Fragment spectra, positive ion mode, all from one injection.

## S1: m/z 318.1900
mass 83.0858, h 23, id C6H11+
mass 85.0286, h 97, id C4H5O2+
mass 86.0966, h 15, id C5H12N+
mass 111.0801, h 19, id C7H11O+
mass 120.0808, h 15, id C8H10N+ (C7H18O6 lost)
mass 139.0755, h 15, id C8H11O2+ (C7H17NO4 lost)
mass 157.0863, h 49, id C8H13O3+ (C7H15NO3 lost)
mass 175.0969, h 100, id C8H15O4+ (C7H13NO2 lost)
mass 237.0759, h 14
mass 237.1129, h 21, id C13H17O4+ (C2H11NO2 lost)
mass 241.1077, h 14, id C12H17O5+ (C3H11NO lost)
mass 255.0877, h 17
mass 255.1216, h 13
mass 259.1172, h 32, id C12H19O6+ (C3H9N lost)
mass 265.1069, h 33
mass 283.0811, h 20
mass 283.1172, h 33
mass 300.1615, h 16
-> Tentatively the lipid CAR 8:1;O2 (C15H27NO6, [M+H]+). RT = 214 s

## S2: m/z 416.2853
mass 87.0442, h 4, id C4H7O2+
mass 89.0598, h 100, id C4H9O2+
mass 131.0703, h 2
mass 133.0860, h 89, id C6H13O3+
mass 177.1123, h 34, id C8H17O4+
mass 221.1386, h 5, id C10H21O5+ (C8H21NO4 lost)
mass 239.1488, h 2
mass 283.1748, h 6, id C12H27O7+ (C6H15NO2 lost)
mass 327.2012, h 5, id C14H31O8+ (C4H11NO lost)
mass 371.2279, h 55, id C16H35O9+ (C2H7N lost)
mass 381.1146, h 3
mass 416.2865, h 10, id C18H42NO9+ precursor
-> C18H42NO9+; most likely C18H38O9 as [M+NH4]+. No structure assigned. RT = 215 s.
Candidates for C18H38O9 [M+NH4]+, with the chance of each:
3,6,9,12,15,18,21,24-octaoxahexacosan-1-ol, CCOCCOCCOCCOCCOCCOCCOCCOCCO 0.41
not listed 0.59

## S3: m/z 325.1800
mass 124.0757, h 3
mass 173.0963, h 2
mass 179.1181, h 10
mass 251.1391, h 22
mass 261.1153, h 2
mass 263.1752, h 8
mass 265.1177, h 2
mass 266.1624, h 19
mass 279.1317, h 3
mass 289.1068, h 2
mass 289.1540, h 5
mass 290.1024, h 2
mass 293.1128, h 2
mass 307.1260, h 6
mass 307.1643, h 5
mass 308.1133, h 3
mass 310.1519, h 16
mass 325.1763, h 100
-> Likely calcium adduct ion: CaC15H29N2O3+. RT = 210 s

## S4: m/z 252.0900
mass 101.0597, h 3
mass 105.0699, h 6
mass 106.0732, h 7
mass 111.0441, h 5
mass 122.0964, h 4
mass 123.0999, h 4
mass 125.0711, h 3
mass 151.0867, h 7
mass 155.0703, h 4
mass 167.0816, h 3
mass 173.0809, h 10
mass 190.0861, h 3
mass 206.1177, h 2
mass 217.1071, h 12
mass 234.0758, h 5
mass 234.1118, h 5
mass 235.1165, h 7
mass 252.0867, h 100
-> By mass alone: 173.0809 C8H13O4+, 151.0867 C8H11N2O+, 125.0711 C6H9N2O+, 122.0964 C8H12N+, 105.0699 C8H9+, 101.0597 C5H9O2+. RT = 208 s

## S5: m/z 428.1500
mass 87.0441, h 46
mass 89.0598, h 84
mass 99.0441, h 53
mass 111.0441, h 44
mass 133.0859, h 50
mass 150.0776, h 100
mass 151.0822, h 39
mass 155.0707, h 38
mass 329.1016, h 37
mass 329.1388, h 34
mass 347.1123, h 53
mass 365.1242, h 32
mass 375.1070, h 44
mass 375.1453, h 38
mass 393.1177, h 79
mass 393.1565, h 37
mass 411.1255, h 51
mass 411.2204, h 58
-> By mass alone: 155.0707 C8H11O3+, 150.0776 C6H8N5+, 133.0859 C6H13O3+, 111.0441 C6H7O2+, 99.0441 C5H7O2+, 89.0598 C4H9O2+, 87.0441 C4H7O2+. Commonly read as 133.0859 (polyethylene glycol unit), 89.0598 (polyethylene glycol unit), though other structures fit. RT = 208 s

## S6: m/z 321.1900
mass 81.0701, h 15, id C6H9+
mass 97.0649, h 13, id C6H9O+
mass 99.0805, h 16, id C6H11O+
mass 109.0649, h 100, id C7H9O+
mass 111.0442, h 14, id C6H7O2+
mass 121.0648, h 50, id C8H9O+
mass 123.0805, h 35, id C8H11O+ (C7H18O6 lost)
mass 127.0754, h 26, id C7H11O2+ (C8H18O5 lost)
mass 147.0804, h 14, id C10H11O+ (C5H18O6 lost)
mass 163.0755, h 48, id C10H11O2+ (C5H18O5 lost)
mass 165.0912, h 21, id C10H13O2+ (C5H16O5 lost)
mass 175.1117, h 17, id C12H15O+ (C3H14O6 lost)
mass 179.1068, h 20
mass 189.1274, h 23, id C13H17O+ (C2H12O6 lost)
mass 195.1015, h 15
mass 217.1224, h 30, id C14H17O2+ (CH12O5 lost)
mass 235.1330, h 99, id C14H19O3+ (CH10O4 lost)
mass 303.1322, h 16
-> C15H29O7+; most likely C15H28O7 as [M+H]+. No structure assigned. RT = 217 s

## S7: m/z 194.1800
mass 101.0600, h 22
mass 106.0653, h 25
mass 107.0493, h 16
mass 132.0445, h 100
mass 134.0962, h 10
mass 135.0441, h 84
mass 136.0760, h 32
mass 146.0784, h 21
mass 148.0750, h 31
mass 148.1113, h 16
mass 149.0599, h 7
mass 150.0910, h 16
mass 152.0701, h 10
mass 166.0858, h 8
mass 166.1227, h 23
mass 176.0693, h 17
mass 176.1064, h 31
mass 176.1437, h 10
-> No annotation. RT = 216 s

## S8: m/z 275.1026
mass 146.0601, h 3
mass 173.0710, h 21, id C10H9N2O+ (C4H6O3 lost)
mass 188.0707, h 63, id C11H10NO2+ (C3H5NO2 lost)
mass 189.1386, h 4
mass 215.0818, h 12, id C12H11N2O2+ (C2H4O2 lost)
mass 216.0658, h 100, id C12H10NO3+ (C2H5NO lost)
mass 231.1493, h 35
mass 243.0763, h 4
mass 257.1285, h 8
mass 275.1026, h 11, id C14H15N2O4+ precursor
-> Ion formula probably C14H15N2O4+. A better scan would help confirm this. RT = 217 s

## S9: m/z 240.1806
mass 89.0598, h 79, id C4H9O2+ (C6H17NO3 lost)
mass 107.0851, h 10, id C8H11+ (C2H15NO5 lost)
mass 117.0910, h 100, id C6H13O2+ (C4H13NO3 lost)
mass 133.0860, h 44
mass 134.0594, h 8
mass 140.0818, h 68
mass 162.0542, h 7
mass 176.1066, h 8
mass 180.0649, h 12
mass 180.1012, h 9
mass 194.0804, h 10
mass 194.1167, h 11
mass 205.0253, h 8
mass 208.0607, h 60
mass 222.0768, h 42
mass 222.1102, h 16
mass 222.1489, h 8
mass 223.1539, h 79, id C10H23O5+ (NH3 lost)
-> Ion formula probably C10H26NO5+. Another ion of the same compound would help confirm this. RT = 213 s

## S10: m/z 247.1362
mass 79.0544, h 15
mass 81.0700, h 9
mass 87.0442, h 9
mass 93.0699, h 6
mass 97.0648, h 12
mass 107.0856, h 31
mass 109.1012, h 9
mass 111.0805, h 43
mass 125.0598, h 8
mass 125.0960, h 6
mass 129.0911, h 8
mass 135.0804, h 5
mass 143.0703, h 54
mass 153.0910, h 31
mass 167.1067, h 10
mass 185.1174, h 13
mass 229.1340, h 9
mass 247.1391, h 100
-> Candidate ion formulas, none certain: C12H23O3S+, score 0.67. Top candidate: [M+H]+ of C12H22O3S. Under C12H23O3S+: assigned ions: 185.1174 C10H17O3+, 167.1067 C10H15O2+, 153.0910 C9H13O2+, 143.0703 C7H11O3+, 135.0804 C9H11O+, 129.0911 C7H13O2+, 125.0960 C8H13O+, 125.0598 C7H9O2+, 111.0805 C7H11O+, 109.1012 C8H13+, 107.0856 C8H11+, 97.0648 C6H9O+, 93.0699 C7H9+, 87.0442 C4H7O2+, 81.0700 C6H9+, 79.0544 C6H7+. RT = 212 s

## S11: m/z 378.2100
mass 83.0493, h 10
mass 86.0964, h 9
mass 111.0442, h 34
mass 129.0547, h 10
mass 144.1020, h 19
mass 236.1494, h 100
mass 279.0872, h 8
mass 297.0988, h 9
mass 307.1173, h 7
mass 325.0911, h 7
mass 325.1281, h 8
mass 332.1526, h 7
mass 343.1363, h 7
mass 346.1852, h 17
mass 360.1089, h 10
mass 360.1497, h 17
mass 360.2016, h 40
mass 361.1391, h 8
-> By mass alone: 144.1020 C7H14NO2+, 129.0547 C6H9O3+, 111.0442 C6H7O2+, 86.0964 C5H12N+, 83.0493 C5H7O+. RT = 213 s

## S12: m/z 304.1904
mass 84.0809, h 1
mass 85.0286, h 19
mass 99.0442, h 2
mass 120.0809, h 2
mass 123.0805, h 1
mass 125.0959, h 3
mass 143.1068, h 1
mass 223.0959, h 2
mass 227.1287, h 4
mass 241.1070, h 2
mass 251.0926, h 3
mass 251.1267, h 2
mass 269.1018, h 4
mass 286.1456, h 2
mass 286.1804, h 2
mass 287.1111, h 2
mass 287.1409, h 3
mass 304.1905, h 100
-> Candidate ion formulas, none certain: C18H26NO3+, score 0.70. Top candidate: [M+H]+ of C18H25NO3. Under C18H26NO3+: peaks explained: 286.1804 C18H24NO2+, 143.1068 C8H15O2+, 125.0959 C8H13O+, 123.0805 C8H11O+, 120.0809 C8H10N+, 99.0442 C5H7O2+, 85.0286 C4H5O2+, 84.0809 C5H10N+. Neutral losses: H2O to 286.1804. RT = 212 s

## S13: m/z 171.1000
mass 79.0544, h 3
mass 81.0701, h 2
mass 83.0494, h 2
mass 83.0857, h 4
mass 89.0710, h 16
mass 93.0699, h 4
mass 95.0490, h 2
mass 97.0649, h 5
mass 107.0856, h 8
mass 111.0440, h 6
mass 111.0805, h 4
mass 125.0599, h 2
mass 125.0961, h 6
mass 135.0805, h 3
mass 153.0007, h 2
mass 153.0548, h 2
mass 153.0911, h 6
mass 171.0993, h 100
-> Ion formula probably C7H16NaO3+. Another ion of the same compound would help confirm this. RT = 214 s

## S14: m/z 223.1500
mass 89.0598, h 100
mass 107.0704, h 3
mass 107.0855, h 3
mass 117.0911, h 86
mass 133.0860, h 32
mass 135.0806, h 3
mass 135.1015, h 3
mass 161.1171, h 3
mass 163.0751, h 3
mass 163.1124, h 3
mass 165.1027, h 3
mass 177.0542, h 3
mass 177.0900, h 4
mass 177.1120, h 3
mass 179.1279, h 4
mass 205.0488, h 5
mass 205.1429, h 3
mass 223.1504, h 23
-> Not annotated. RT = 213 s

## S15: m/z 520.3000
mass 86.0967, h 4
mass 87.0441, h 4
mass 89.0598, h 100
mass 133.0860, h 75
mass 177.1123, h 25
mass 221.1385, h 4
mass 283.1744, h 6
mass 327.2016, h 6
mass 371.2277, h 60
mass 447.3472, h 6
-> By mass alone: 133.0860 C6H13O3+, 89.0598 C4H9O2+. Commonly read as 133.0860 (polyethylene glycol unit), 89.0598 (polyethylene glycol unit), though other structures fit. RT = 212 s

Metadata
Source given for the study: environmental samples
Instrument: Q Exactive
Extract: solid-phase extraction (PPL)
Setting: coral reef, Moorea
Material: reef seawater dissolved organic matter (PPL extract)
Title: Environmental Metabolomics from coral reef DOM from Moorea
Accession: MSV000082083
